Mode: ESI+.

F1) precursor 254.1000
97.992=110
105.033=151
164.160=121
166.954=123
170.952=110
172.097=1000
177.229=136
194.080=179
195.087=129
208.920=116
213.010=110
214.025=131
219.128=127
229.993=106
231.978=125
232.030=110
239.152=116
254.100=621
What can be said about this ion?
Tentative composition C10H17NNaO5+. This ion alone may not settle the call. Retention time: 146 s.

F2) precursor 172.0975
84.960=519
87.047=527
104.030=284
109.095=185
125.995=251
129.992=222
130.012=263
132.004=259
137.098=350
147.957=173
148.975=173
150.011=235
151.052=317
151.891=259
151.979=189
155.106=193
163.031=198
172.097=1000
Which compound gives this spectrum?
Tentative composition C8H14NO3+. A better scan would help confirm this. Much of the strong signal is not assigned to this ion. Retention time: 148 s.

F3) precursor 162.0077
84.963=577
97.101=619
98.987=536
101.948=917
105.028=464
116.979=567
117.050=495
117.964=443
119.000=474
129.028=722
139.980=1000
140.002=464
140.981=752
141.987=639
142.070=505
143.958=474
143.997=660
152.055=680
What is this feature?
Neutral losses: H2O to 143.997. Retention time: 148 s.

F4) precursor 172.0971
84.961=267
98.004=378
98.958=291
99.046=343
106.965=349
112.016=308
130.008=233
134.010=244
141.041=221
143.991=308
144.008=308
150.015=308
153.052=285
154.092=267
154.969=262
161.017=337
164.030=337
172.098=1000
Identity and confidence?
Tentative composition C8H14NO3+. A better scan would help confirm this. Much of the strong signal is not assigned to this ion. Retention time: 149 s.

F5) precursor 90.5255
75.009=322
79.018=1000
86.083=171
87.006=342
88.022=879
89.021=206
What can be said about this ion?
No confident match or formula. Retention time: 150 s.

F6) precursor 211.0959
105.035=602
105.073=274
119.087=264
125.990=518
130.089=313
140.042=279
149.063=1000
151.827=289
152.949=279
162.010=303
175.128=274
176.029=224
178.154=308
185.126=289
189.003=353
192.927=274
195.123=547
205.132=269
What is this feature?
Tentative composition C11H15O4+. A better scan would help confirm this. Much of the strong signal is not assigned to this ion. Retention time: 151 s.

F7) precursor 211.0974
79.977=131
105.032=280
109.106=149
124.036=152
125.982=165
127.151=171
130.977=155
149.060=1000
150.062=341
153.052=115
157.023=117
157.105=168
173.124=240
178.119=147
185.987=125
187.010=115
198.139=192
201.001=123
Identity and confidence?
Tentative composition C11H15O4+. Much of the strong signal is not assigned to this ion. Retention time: 155 s.

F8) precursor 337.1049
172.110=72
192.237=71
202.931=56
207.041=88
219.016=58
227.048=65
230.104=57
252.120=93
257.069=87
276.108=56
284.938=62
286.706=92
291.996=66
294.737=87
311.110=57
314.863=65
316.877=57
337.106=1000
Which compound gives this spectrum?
Tentative composition C18H18NaO5+. This ion alone may not settle the call. Retention time: 157 s.

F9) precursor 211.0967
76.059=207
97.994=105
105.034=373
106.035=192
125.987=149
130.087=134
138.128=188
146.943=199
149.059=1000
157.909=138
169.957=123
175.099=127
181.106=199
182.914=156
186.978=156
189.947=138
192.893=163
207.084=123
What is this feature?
Tentative composition C11H15O4+. Much of the strong signal is not assigned to this ion. Retention time: 159 s.

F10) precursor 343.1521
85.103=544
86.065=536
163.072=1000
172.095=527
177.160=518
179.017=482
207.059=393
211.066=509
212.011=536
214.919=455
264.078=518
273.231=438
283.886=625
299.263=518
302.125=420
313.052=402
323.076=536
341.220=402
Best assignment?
Ion formula C20H23O5+; adduct and structure open. A better scan would help confirm this. Much of the strong signal is not assigned to this ion. Retention time: 159 s.

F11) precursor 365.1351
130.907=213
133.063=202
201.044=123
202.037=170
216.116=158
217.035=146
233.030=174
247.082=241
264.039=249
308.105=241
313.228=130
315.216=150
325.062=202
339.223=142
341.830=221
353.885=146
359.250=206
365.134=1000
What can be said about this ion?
Tentative composition C20H22NaO5+. This ion alone may not settle the call. Retention time: 162 s.

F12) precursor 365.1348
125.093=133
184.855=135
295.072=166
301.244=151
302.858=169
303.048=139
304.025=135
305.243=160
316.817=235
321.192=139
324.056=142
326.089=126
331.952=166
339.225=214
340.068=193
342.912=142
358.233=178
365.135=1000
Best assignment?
Tentative composition C20H22NaO5+. This ion alone may not settle the call. Much of the strong signal is not assigned to this ion. Retention time: 163 s.

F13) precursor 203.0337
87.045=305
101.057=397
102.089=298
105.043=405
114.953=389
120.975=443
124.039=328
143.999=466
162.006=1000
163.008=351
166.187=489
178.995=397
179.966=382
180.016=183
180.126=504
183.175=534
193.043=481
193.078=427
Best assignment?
Tentative composition C9H8NaO4+. This ion alone may not settle the call. Much of the strong signal is not assigned to this ion. Retention time: 169 s.

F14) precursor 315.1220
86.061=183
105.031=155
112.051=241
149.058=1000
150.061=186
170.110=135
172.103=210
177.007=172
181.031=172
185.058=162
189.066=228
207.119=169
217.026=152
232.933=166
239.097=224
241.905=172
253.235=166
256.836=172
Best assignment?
Tentative composition C18H19O5+. A better scan would help confirm this. Much of the strong signal is not assigned to this ion. Retention time: 169 s.

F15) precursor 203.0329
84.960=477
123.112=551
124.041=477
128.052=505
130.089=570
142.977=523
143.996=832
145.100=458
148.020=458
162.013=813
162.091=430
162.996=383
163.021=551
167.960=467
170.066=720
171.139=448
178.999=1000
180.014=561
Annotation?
Tentative composition C9H8NaO4+. This ion alone may not settle the call. Much of the strong signal is not assigned to this ion. Retention time: 171 s.

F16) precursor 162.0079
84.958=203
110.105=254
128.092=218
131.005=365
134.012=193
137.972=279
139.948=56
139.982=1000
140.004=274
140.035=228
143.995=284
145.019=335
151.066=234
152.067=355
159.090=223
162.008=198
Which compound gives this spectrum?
Neutral losses: CO to 134.012. Retention time: 175 s.

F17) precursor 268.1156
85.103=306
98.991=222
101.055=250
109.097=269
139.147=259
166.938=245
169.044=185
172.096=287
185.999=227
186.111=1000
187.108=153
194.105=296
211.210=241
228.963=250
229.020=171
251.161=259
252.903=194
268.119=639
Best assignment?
Tentative composition C11H19NNaO5+. This ion alone may not settle the call. Much of the strong signal is not assigned to this ion. Retention time: 176 s.

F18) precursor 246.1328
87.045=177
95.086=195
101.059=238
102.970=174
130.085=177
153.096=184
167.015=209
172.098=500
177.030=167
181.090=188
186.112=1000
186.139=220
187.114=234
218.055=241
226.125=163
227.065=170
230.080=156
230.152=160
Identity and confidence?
Tentative composition C11H20NO5+. Much of the strong signal is not assigned to this ion. Retention time: 176 s.

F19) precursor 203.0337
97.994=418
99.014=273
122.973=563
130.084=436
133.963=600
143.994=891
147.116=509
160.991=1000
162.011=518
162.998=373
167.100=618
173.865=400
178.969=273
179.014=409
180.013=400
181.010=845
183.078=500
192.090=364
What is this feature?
Tentative composition C9H8NaO4+. This ion alone may not settle the call. Much of the strong signal is not assigned to this ion. Retention time: 178 s.

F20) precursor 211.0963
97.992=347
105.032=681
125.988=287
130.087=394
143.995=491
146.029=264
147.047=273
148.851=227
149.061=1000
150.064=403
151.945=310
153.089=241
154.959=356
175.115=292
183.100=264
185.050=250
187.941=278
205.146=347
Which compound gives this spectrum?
Tentative composition C11H15O4+. Much of the strong signal is not assigned to this ion. Retention time: 179 s.

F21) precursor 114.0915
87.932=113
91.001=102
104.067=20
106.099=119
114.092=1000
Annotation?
Tentative composition C6H12NO+. Retention time: 179 s.

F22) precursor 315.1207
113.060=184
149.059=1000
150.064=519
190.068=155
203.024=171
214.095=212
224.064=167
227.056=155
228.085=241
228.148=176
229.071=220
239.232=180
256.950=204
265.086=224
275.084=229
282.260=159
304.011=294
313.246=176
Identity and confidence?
Tentative composition C18H19O5+. A better scan would help confirm this. Much of the strong signal is not assigned to this ion. Retention time: 182 s.

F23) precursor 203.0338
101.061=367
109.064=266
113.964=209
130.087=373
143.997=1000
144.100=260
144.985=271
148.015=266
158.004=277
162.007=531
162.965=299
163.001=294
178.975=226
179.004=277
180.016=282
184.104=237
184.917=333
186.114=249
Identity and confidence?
Tentative composition C9H8NaO4+. This ion alone may not settle the call. Much of the strong signal is not assigned to this ion. Retention time: 183 s.

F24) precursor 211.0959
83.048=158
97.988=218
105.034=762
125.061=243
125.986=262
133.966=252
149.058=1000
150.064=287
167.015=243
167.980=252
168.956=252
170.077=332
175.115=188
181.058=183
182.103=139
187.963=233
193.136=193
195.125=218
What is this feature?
Ion formula C11H15O4+; adduct and structure open. A better scan would help confirm this. Much of the strong signal is not assigned to this ion. Retention time: 183 s.

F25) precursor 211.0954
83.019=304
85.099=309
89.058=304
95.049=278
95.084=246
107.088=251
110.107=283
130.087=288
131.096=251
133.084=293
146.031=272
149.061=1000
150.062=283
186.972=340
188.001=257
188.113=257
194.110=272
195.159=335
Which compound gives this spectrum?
Ion formula C11H15O4+; adduct and structure open. A better scan would help confirm this. Much of the strong signal is not assigned to this ion. Retention time: 186 s.

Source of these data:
Species: Homo sapiens
Acquired on: maXis (Bruker Daltonics maXis series)
Preparation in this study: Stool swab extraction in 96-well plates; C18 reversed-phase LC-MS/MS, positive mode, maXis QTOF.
Material: human stool
Title: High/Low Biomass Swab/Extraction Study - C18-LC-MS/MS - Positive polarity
Tags: HighBiomass, LowBiomass
MassIVE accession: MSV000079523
